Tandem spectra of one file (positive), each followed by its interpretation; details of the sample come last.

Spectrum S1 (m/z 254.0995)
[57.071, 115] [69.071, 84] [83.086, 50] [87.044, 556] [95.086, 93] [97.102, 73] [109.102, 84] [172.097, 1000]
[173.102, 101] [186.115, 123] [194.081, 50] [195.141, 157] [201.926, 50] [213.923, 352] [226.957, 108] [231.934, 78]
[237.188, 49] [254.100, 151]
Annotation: [M+Na]+ of C10H17NO5; best candidate, uncertain: 2-[acetyl(2-acetyloxyethyl)amino]ethyl acetate, CC(=O)OCCN(CCOC(C)=O)C(C)=O. Likely class: Carboxylic acids and derivatives. Estimated probability 0.65. RT 292 s.
Annotated peaks: 57.071 = C4H9+ | 69.071 = C5H9+ | 83.086 = C6H11+ | 87.044 = C4H7O2+ | 95.086 = C7H11+ | 97.102 = C7H13+ | 109.102 = C8H13+ | 172.097 = C8H14NO3+ (loss of C2H3NaO2) | 194.081 = C10H12NO3+ (loss of H5NaO2) | 254.100 = precursor
Chance of each structure for C10H17NO5 [M+Na]+: 2-[acetyl(2-acetyloxyethyl)amino]ethyl acetate, CC(=O)OCCN(CCOC(C)=O)C(C)=O (0.65) | other (0.35)

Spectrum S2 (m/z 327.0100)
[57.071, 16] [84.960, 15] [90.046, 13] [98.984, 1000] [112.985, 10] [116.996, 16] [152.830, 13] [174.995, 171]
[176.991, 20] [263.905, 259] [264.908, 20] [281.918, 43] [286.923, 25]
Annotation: Ion formula probably C9H19Cl3O4P+. Likely class: Organic phosphoric acids and derivatives. Estimated probability 0.70. RT 271 s.
Chance of each structure for C9H18Cl3O4P [M+H]+: Tris(1-chloro-2-propyl)phosphate, CC(CCl)OP(=O)(OC(C)CCl)OC(C)CCl (0.30) | other (0.70)

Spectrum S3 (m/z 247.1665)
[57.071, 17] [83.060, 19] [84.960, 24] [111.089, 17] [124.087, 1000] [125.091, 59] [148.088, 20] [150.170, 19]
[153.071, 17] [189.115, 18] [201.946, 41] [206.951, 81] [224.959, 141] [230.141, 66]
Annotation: Ion formula probably C12H19N6+. A better scan would help confirm this. Estimated probability 0.76. RT 267 s.
Annotated peaks: 124.087 = C6H10N3+ | 230.141 = C12H16N5+ (loss of NH3)

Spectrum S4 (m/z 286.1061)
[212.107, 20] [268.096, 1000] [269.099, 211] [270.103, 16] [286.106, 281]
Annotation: Likely Coumarin 343, O=C(O)c1cc2cc3c4c(c2oc1=O)CCCN4CCC3 (C16H15NO4, [M+H]+). Likely class: Coumarins and derivatives. Estimated probability 0.82. RT 276 s.
Annotated peaks: 268.096 = C16H14NO3+ (loss of H2O) | 286.106 = precursor
Chance of each structure for C16H15NO4 [M+H]+: Coumarin 343, O=C(O)c1cc2cc3c4c(c2oc1=O)CCCN4CCC3 (0.82) | other (0.18)

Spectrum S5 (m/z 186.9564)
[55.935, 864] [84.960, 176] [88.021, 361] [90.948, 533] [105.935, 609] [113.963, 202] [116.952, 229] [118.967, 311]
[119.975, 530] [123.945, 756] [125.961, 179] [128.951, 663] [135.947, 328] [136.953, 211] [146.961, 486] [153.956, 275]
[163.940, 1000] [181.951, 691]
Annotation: Reads as inorganic or metal-containing ion. Estimated probability 0.80. RT 283 s.

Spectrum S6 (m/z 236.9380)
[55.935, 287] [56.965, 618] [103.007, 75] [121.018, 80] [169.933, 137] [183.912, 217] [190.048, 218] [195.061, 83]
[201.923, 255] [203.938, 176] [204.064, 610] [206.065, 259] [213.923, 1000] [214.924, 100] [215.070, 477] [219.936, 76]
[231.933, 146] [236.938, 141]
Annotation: Reads as inorganic or metal-containing ion. Estimated probability 0.80. RT 283 s.

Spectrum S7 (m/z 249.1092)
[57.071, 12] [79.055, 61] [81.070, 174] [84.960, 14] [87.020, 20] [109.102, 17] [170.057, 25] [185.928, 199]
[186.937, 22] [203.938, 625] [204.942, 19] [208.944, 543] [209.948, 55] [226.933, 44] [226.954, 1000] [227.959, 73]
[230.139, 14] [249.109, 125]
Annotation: Ion formula probably C12H18NaO4+. Another ion of the same compound would help confirm this. Much of the strong signal is not assigned to this ion. RT 283 s.

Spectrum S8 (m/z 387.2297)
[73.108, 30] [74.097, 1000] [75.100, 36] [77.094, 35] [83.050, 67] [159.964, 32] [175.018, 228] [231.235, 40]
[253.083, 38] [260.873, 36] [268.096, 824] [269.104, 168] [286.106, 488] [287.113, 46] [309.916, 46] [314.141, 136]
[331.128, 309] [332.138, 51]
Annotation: Likely formula C22H30N2O4 ([M+H]+, ion C22H31N2O4+). A better scan would help confirm this. Estimated probability 0.80. RT 282 s.
Annotated peaks: 74.097 = C4H12N+ | 83.050 = C5H7O+ | 286.106 = C16H16NO4+ | 314.141 = C18H20NO4+ (loss of C4H11N)

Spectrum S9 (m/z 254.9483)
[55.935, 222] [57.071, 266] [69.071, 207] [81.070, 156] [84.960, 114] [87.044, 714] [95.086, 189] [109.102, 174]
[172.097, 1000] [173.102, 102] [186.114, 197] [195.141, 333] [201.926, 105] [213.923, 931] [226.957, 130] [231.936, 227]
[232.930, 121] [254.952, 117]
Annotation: Reads as inorganic or metal-containing ion. A better scan would help confirm this. Estimated probability 0.78. RT 284 s.

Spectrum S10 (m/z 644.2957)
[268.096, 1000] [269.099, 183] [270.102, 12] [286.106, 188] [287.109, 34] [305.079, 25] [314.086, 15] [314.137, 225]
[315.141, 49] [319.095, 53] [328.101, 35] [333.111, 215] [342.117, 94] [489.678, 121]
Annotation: Likely Coumarin 314, CCOC(=O)c1cc2cc3c4c(c2oc1=O)CCCN4CCC3 (C18H19NO4, [2M+NH4]+). Likely class: Coumarins and derivatives. Another ion of the same compound would help confirm this. Estimated probability 0.79. RT 276 s.
Annotated peaks: 268.096 = C16H14NO3+ (piece *C(=O)c1cc2cc3c4c(c2oc1=O)CCCN4CCC3) | 286.106 = C16H16NO4+ (piece *OC(=O)c1cc2cc3c4c(c2oc1=O)CCCN4CCC3) | 319.095 = C20H15O4+ | 342.117 = C15H20NO8+

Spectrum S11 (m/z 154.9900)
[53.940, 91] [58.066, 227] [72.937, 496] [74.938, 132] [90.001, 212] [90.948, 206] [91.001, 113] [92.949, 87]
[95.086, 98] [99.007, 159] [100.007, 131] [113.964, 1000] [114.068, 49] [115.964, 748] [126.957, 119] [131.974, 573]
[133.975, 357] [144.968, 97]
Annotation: Reads as inorganic or metal-containing ion. Estimated probability 0.80. RT 293 s.

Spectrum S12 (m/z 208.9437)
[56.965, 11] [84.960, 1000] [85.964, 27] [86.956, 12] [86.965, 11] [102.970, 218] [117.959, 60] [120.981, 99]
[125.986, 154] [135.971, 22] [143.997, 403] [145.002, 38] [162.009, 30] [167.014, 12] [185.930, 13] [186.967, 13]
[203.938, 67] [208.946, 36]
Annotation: Reads as inorganic or metal-containing ion. Estimated probability 0.80. RT 273 s.

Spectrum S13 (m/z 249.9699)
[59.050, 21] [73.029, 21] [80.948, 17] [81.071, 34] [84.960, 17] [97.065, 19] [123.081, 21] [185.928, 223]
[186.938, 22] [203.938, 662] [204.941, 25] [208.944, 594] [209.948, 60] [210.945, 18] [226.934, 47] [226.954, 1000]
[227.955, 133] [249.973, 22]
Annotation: Reads as inorganic or metal-containing ion. Estimated probability 0.80. RT 286 s.

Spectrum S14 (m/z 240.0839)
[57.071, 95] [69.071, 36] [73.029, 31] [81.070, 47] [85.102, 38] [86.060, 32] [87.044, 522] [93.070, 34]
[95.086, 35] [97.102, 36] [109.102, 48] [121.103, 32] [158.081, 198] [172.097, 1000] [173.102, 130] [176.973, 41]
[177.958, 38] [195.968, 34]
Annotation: Ion formula probably C11H14NO5+. A better scan would help confirm this. Estimated probability 0.63. RT 289 s.
Annotated peaks: 57.071 = C4H9+ | 81.070 = C6H9+ | 87.044 = C4H7O2+ | 109.102 = C8H13+ | 158.081 = C7H12NO3+ (loss of C4H2O2)

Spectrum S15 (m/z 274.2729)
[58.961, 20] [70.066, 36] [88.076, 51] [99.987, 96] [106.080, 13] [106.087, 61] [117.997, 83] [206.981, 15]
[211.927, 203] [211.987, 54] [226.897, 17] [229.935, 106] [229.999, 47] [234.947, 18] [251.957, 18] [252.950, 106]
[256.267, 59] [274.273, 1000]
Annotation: The ion is C16H36NO2+. RT 274 s.

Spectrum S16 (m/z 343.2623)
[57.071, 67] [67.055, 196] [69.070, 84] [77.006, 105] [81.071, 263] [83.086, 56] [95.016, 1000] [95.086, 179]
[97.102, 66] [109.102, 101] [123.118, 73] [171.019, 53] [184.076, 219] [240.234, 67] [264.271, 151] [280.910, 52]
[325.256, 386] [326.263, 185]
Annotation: Ion formula probably C20H39O2S+. A better scan would help confirm this. Estimated probability 0.71. RT 291 s.
Annotated peaks: 57.071 = C4H9+ | 67.055 = C5H7+ | 69.070 = C5H9+ | 77.006 = C2H5OS+ | 81.071 = C6H9+ | 83.086 = C6H11+ | 95.016 = C2H7O2S+ | 95.086 = C7H11+ | 97.102 = C7H13+ | 109.102 = C8H13+ | 123.118 = C9H15+ | 325.256 = C20H37OS+ (loss of H2O)
Chance of each structure for C20H38O2S [M+H]+: CCCCCC=CCC=CCCCCCCCCS(=O)CCO (in silico) (0.11) | other (0.89)

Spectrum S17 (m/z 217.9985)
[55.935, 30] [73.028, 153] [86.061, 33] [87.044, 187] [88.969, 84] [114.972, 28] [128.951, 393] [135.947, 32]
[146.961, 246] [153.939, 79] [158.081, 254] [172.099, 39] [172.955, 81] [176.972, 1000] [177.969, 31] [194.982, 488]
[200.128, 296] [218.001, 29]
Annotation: Reads as inorganic or metal-containing ion. Estimated probability 0.80. RT 269 s.

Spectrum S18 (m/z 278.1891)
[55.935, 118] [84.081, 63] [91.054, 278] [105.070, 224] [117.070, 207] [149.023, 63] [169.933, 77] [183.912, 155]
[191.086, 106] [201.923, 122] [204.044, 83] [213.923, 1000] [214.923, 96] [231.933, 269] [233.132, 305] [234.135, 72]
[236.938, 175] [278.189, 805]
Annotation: The ion is C20H24N+. RT 279 s.

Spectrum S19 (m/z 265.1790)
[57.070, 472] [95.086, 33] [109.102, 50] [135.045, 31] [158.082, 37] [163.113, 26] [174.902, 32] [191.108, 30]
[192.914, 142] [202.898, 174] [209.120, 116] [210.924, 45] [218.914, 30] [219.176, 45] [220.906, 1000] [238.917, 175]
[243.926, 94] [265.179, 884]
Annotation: Ion formula probably C12H21N6O+. Another ion of the same compound would help confirm this. Much of the strong signal is not assigned to this ion. RT 289 s.

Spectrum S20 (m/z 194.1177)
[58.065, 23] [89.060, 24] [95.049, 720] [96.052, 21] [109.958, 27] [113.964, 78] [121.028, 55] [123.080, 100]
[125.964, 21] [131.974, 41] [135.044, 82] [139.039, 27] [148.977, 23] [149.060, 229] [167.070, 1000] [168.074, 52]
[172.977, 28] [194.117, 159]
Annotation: The ion is C11H16NO2+. Estimated probability 0.92. RT 285 s.
Annotated peaks: 95.049 = C6H7O+ (loss of C5H9NO) | 121.028 = C7H5O2+ (loss of C4H11N) | 123.080 = C8H11O+ (loss of C3H5NO) | 135.044 = C8H7O2+ (loss of C3H9N) | 149.060 = C9H9O2+ (loss of C2H7N) | 194.117 = precursor

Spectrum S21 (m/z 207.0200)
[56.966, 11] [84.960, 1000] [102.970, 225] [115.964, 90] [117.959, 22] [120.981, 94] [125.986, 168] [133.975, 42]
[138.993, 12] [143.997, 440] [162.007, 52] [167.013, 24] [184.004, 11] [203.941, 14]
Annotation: Probably not a sample metabolite as such: calcium adduct ion, CaC8H9NO3+. Estimated probability 0.66. RT 289 s.

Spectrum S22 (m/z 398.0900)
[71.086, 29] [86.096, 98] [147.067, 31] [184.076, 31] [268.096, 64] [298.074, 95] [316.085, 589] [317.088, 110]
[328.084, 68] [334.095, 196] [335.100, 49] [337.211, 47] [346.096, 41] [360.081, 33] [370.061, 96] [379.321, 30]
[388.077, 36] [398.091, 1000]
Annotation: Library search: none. Tentative formulas, best first: C17H20NO8S+ 0.50. If C17H20NO8S+: peaks explained: 370.061 C15H16NO8S+, 316.085 C13H18NO6S+, 298.074 C13H16NO5S+, 268.096 C16H14NO3+, 184.076 C12H10NO+, 86.096 C5H12N+, 71.086 C5H11+. Losses from the precursor: C2H4 to 370.061. RT 278 s.

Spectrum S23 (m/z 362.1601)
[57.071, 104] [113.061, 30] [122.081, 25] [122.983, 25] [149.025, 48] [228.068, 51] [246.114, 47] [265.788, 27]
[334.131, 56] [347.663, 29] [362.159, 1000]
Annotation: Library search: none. No confident formula. Losses from the precursor: C2H4 to 334.131. RT 272 s.

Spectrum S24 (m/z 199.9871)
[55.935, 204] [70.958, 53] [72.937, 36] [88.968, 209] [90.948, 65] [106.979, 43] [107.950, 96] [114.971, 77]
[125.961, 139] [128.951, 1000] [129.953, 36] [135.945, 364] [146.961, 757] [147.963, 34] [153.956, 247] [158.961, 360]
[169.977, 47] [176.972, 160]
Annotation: Reads as inorganic or metal-containing ion. Estimated probability 0.80. RT 278 s.

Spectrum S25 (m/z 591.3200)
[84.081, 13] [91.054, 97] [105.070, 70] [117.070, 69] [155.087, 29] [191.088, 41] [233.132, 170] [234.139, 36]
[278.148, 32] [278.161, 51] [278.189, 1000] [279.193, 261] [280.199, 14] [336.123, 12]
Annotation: Ion formula probably C38H43N2O4+. Estimated probability 0.71. RT 280 s.
Annotated peaks: 91.054 = C7H7+ | 105.070 = C8H9+ | 117.070 = C9H9+ | 233.132 = C18H17+ | 278.189 = C20H24N+

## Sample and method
Instrument: Q Exactive
Preparation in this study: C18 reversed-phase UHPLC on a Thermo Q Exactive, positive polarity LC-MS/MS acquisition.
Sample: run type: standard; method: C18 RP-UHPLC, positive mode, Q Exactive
Title: ONR HumanStudy
Accession: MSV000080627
